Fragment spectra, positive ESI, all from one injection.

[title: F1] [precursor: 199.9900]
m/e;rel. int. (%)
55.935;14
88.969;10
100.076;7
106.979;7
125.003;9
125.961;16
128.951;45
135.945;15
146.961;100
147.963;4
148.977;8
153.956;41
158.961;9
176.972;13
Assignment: Likely inorganic or metal-containing ion. Estimated probability 0.80. RT = 6.2 min

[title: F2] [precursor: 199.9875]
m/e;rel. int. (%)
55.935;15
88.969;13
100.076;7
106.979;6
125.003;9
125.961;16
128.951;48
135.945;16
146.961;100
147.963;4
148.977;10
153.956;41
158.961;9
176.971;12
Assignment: Likely inorganic or metal-containing ion. Estimated probability 0.80. RT = 6.2 min

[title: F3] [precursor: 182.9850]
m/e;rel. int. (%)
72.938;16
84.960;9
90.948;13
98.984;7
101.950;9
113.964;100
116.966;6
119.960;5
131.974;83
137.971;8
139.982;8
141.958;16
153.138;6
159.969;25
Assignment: Likely inorganic or metal-containing ion. Estimated probability 0.80. RT = 6.2 min

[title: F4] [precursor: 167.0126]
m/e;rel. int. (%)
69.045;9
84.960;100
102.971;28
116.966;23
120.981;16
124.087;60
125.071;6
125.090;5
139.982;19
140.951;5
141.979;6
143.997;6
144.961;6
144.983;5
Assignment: Likely inorganic or metal-containing ion. Estimated probability 0.80. RT = 6.2 min

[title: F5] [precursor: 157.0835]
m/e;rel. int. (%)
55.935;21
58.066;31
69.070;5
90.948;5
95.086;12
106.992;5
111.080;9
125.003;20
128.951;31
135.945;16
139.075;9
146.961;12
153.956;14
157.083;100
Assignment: Best ion formula, uncertain: C6H14NaO3+. The call may need more than this one scan. Much of the strong signal is not assigned to this ion. RT = 6.2 min

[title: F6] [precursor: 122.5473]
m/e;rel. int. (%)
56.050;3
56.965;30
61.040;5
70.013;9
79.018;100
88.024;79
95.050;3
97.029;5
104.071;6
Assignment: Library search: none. Formula: undetermined. RT = 6.5 min

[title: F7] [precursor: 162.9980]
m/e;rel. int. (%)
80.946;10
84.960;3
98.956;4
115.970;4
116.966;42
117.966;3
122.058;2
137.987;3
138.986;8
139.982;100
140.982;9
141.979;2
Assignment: Likely inorganic or metal-containing ion. Estimated probability 0.80. RT = 6.6 min

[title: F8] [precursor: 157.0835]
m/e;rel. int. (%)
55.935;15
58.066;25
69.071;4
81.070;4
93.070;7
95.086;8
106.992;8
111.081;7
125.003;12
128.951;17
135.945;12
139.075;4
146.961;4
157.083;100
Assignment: Best ion formula, uncertain: C6H14NaO3+. The call may need more than this one scan. RT = 7.0 min

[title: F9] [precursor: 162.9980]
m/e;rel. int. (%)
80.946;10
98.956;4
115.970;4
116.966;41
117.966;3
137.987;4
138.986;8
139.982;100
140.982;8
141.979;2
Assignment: Likely inorganic or metal-containing ion. Estimated probability 0.80. RT = 7.0 min

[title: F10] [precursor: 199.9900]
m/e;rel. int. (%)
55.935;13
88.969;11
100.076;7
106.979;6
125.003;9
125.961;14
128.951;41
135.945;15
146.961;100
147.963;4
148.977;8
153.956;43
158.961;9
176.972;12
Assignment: Likely inorganic or metal-containing ion. Estimated probability 0.80. RT = 7.0 min

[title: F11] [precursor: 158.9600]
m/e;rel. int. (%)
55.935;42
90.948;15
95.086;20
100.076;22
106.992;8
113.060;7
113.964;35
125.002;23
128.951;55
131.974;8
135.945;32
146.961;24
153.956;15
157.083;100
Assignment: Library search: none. Formula: undetermined. Precursor loses CH2O to 128.951. RT = 7.0 min

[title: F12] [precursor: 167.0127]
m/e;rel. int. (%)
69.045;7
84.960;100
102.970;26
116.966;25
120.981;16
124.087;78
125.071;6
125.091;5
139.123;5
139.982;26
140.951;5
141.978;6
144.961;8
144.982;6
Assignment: Likely inorganic or metal-containing ion. Estimated probability 0.80. RT = 7.0 min

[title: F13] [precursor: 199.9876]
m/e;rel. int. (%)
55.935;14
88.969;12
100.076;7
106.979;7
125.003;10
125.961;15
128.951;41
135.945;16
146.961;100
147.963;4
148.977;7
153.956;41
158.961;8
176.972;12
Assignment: Likely inorganic or metal-containing ion. Estimated probability 0.80. RT = 7.1 min

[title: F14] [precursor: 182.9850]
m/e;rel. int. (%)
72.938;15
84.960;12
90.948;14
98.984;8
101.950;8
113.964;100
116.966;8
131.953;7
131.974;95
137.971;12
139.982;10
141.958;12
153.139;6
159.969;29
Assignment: Likely inorganic or metal-containing ion. Estimated probability 0.80. RT = 7.1 min

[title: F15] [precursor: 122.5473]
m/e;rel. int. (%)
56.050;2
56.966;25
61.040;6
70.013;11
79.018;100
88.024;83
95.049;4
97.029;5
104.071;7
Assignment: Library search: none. Formula: undetermined. RT = 7.1 min

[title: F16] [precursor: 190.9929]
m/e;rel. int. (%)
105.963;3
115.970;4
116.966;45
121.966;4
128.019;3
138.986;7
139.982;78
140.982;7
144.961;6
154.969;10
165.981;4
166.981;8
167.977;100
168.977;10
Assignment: Likely inorganic or metal-containing ion. Estimated probability 0.80. RT = 7.4 min

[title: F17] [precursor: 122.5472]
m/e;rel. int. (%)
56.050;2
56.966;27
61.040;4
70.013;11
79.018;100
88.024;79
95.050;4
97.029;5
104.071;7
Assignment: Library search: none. Formula: undetermined. RT = 7.5 min

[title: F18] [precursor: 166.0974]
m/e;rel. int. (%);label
84.960;44;
102.970;9;
107.061;4;C6H7N2+ loss of C2H5NO
116.966;7;
118.963;3;
120.981;3;
124.087;100;C6H10N3+ loss of C2H2O
125.071;7;C6H9N2O+ loss of C2H3N
125.090;5;
139.982;4;
141.978;5;
148.087;4;C8H10N3+ loss of H2O
166.097;22;C8H12N3O+ precursor
Assignment: C8H12N3O+; most likely C8H11N3O as [M+H]+. No structure assigned. Estimated probability 0.75. RT = 7.6 min

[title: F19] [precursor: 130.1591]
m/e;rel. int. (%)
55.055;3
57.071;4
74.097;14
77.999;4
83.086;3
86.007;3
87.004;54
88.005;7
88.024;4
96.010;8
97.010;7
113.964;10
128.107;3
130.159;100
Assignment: Best ion formula, uncertain: C8H20N+. RT = 7.7 min

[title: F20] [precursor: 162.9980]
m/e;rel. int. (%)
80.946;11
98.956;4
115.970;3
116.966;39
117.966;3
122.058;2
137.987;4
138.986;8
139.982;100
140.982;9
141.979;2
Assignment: Likely inorganic or metal-containing ion. Estimated probability 0.80. RT = 7.7 min

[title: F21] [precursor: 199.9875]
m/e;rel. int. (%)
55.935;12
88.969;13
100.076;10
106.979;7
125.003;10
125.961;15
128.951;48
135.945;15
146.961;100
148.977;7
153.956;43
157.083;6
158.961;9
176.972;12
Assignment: Likely inorganic or metal-containing ion. Estimated probability 0.80. RT = 7.8 min

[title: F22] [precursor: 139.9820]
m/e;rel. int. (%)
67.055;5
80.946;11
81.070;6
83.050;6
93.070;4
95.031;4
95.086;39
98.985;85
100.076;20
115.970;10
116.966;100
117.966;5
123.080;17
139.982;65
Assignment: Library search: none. Formula: undetermined. RT = 7.9 min

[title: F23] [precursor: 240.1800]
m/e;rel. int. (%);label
89.060;100;C4H9O2+
90.063;5;
107.071;5;C4H11O3+
130.965;5;
133.086;45;
148.977;23;
157.085;5;
176.959;18;
177.111;4;
194.943;12;
195.122;41;C8H19O5+ loss of C2H7N
196.124;4;
200.969;16;
225.043;4;
Assignment: [M+NH4]+ of C10H22O5; best candidate, uncertain: 3,6,9,12-Tetraoxatetradecan-1-ol, CCOCCOCCOCCOCCO. A better scan would help confirm this. Estimated probability 0.68. RT = 7.9 min.
Chance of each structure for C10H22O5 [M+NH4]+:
- 3,6,9,12-Tetraoxatetradecan-1-ol, CCOCCOCCOCCOCCO (0.68)
- something else (0.32)

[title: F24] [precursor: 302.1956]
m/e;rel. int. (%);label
62.061;7;C2H8NO+
81.070;4;C6H9+
102.092;100;C5H12NO+
103.095;6;
123.117;28;C9H15+
124.120;3;
128.107;4;
302.195;16;C15H28NO5+ precursor
Assignment: [M+H]+ of C15H27NO5; best candidate, uncertain: CC1(C)CC(OC(=O)CCC(=O)O)CC(C)(C)N1CCO. Estimated probability 0.66. RT = 8.1 min.
Chance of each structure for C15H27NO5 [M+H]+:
- CC1(C)CC(OC(=O)CCC(=O)O)CC(C)(C)N1CCO (0.66)
- CC1(C)CC(O)CC(C)(C)N1CCOC(=O)CCC(=O)O (0.05)
- CCON1C(C)(C)CC(OC(=O)CCC(=O)O)CC1(C)C (0.04)
- CC(O)N1C(C)(C)CC(OC(=O)CCC(=O)O)CC1(C)C (0.03)
- something else (0.22)

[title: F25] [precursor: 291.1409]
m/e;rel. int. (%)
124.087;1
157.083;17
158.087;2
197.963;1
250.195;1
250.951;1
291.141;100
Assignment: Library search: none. Formula: undetermined. RT = 8.2 min

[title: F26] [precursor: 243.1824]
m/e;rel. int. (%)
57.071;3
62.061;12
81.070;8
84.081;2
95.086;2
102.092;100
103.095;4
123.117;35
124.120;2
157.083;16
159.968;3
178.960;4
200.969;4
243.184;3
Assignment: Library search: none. Formula: undetermined. Fragments with one fitting formula: 123.117 C9H15+, 102.092 C5H12NO+, 81.070 C6H9+, 62.061 C2H8NO+. RT = 8.2 min

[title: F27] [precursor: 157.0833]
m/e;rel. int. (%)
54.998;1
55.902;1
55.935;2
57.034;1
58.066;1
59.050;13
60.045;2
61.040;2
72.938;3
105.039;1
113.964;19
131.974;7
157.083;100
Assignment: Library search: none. Formula: undetermined. Fragments with one fitting formula: 59.050 C3H7O+. RT = 8.3 min

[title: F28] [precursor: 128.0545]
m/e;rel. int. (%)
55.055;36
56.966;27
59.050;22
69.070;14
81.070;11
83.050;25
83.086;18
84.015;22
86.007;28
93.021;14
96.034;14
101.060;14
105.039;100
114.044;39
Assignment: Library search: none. Formula: undetermined. Fragments with one fitting formula: 81.070 C6H9+, 69.070 C5H9+, 59.050 C3H7O+, 55.055 C4H7+. RT = 8.3 min

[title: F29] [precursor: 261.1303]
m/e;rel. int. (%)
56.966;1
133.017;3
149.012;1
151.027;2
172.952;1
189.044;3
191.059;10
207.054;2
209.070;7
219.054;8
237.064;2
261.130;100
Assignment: Ion formula C10H22NaO6+; adduct and structure open. This ion alone may not settle the call. RT = 8.4 min

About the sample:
Mass spectrometer: Q Exactive
Preparation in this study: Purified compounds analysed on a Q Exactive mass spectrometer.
Run type: standard
Method: Q Exactive
Dataset: Theonella swinhoei standards
